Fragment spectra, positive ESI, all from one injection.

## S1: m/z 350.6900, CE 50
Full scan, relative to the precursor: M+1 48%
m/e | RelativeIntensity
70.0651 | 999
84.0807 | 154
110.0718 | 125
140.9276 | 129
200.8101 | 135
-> Small ions: 84.0807 C5H10N+, 70.0651 C4H8N+. Elutes at 947 s.

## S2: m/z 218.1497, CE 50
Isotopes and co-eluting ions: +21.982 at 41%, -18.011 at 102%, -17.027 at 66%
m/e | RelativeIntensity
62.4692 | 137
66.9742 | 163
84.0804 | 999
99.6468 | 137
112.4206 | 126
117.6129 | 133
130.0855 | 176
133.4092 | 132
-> Ion formula C9H20N3O3+; adduct and structure open. Class: Carboxylic acids and derivatives. Confidence 0.95. Elutes at 952 s.
Peaks:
  130.0855 C6H12NO2+
  84.0804 C5H10N+

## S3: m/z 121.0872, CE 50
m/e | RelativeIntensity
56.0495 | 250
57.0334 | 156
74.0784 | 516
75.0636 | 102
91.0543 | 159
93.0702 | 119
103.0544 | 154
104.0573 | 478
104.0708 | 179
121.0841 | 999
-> Small ions: 93.0702 C7H9+, 91.0543 C7H7+, 56.0495 C3H6N+. The spectrum may be mixed. Elutes at 991 s.

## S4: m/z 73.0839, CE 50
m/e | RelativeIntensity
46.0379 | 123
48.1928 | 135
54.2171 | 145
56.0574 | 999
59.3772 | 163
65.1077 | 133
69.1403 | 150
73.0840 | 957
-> Tentative composition C4H10N+. What was isolated is the M+1 isotope of that ion. Elutes at 989 s.

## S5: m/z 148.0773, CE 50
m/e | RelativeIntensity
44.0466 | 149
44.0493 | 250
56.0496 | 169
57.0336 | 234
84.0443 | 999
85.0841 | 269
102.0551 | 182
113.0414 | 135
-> Small ions: 57.0336 C3H5O+, 56.0496 C3H6N+, 44.0493 C2H6N+. The spectrum may be mixed. Elutes at 1132 s.

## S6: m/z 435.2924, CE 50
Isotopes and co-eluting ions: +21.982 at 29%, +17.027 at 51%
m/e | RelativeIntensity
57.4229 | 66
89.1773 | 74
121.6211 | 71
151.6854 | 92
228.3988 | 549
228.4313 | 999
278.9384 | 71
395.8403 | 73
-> Tentative composition C18H39N6O6+. Another ion of the same compound would help confirm this. Some main peaks are unassigned, so the spectrum may be mixed. Elutes at 841 s.

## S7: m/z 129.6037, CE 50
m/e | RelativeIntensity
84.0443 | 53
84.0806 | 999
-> No confident match or formula. The spectrum may be mixed. Elutes at 827 s.

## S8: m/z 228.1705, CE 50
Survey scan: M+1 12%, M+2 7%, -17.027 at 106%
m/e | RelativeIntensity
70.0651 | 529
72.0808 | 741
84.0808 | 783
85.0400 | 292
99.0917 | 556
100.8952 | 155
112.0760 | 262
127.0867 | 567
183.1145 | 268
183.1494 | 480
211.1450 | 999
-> Ion formula C11H22N3O2+; adduct and structure open. Confidence 0.97. Elutes at 1027 s.
Peaks:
  183.1494 C10H19N2O+
  127.0867 C6H11N2O+
  112.0760 C6H10NO+
  99.0917 C5H11N2+
  85.0400 C3H5N2O+
  84.0808 C5H10N+
  72.0808 C4H10N+
  70.0651 C4H8N+

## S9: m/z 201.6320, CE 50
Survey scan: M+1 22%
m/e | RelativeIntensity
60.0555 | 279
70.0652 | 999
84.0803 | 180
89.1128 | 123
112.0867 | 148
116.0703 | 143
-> Unknown. Elutes at 1036 s.

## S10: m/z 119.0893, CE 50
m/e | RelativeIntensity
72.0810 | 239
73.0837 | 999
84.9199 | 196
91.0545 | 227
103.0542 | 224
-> Losses from the precursor: CH2O2 to 73.0837. Elutes at 1196 s.

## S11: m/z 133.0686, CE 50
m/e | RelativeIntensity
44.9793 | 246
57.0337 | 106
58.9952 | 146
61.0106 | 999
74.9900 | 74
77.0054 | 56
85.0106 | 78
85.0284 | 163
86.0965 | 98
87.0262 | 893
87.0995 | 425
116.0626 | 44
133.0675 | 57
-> Ion formula C5H10NO3+; adduct and structure open. What was isolated is the M+1 isotope of that ion. The spectrum may be mixed. Elutes at 1164 s.

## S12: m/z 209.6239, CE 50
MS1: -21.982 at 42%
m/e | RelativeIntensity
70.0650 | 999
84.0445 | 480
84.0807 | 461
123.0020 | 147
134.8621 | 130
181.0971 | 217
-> Unknown. Elutes at 984 s.

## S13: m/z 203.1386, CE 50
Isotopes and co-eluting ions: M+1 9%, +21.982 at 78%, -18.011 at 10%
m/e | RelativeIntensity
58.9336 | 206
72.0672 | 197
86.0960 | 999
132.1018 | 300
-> Ion C9H19N2O3+, likely [M+H]+ of C9H18N2O3; structure open. Class: Carboxylic acids and derivatives. Confidence 0.78. Elutes at 1196 s.
Candidates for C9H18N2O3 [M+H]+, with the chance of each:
  30% Ala-Ile, CCC(C)C(NC(=O)C(C)N)C(=O)O
  11% Ala-Leu, CC(C)CC(NC(=O)C(C)N)C(=O)O
  59% not listed
Peaks:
  132.1018 C6H14NO2+
  86.0960 C5H12N+

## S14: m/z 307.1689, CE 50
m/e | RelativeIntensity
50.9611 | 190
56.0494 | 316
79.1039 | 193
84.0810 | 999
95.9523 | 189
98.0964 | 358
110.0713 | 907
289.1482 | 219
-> Small ions: 110.0713 C5H8N3+, 98.0964 C6H12N+, 84.0810 C5H10N+, 56.0494 C3H6N+. Elutes at 870 s.

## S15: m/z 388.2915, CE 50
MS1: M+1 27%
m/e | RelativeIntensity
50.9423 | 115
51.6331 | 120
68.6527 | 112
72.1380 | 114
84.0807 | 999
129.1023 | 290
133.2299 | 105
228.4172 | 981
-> Ion formula C18H38N5O4+; adduct and structure open. A better scan would help confirm this. Some main peaks are unassigned, so the spectrum may be mixed. Elutes at 992 s.

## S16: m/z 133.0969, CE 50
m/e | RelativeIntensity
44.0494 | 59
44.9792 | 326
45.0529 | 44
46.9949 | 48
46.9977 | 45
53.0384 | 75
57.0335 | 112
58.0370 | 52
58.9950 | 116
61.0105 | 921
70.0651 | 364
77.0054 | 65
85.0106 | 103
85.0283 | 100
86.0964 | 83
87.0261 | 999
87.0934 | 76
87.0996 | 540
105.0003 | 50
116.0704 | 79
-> Ion C5H13N2O2+, likely [M+H]+ of C5H12N2O2; structure open. Some main peaks are unassigned, so the spectrum may be mixed. The spectrum may be mixed. Elutes at 858 s.

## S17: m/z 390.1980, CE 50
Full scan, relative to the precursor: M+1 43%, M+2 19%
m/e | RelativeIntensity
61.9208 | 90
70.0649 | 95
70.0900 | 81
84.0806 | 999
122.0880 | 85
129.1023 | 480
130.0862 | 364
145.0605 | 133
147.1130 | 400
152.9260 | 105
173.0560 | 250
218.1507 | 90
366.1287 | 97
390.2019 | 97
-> Small ions: 147.1130 C6H15N2O2+, 145.0605 C5H9N2O3+, 130.0862 C6H12NO2+, 129.1023 C6H13N2O+, 84.0806 C5H10N+, 70.0649 C4H8N+. Elutes at 806 s.

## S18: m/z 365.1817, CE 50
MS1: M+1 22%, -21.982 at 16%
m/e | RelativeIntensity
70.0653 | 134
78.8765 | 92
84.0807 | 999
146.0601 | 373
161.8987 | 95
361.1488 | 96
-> Tentative formulas, best first: C17H25N4O5+, score 0.54. The first would be C17H24N4O5 as [M+H]+. Under C17H25N4O5+: fragment formulas: 146.0601 C9H8NO+, 84.0807 C5H10N+, 70.0653 C4H8N+. Elutes at 833 s.

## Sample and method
Species: Escherichia coli
Mass spectrometer: Thermo Orbitrap Exploris 240
Treatment: untreated growth control
Time: 2 h
Strain: clinical isolate
Material: culture supernatant
Run details: timepoint: 2h
Dataset: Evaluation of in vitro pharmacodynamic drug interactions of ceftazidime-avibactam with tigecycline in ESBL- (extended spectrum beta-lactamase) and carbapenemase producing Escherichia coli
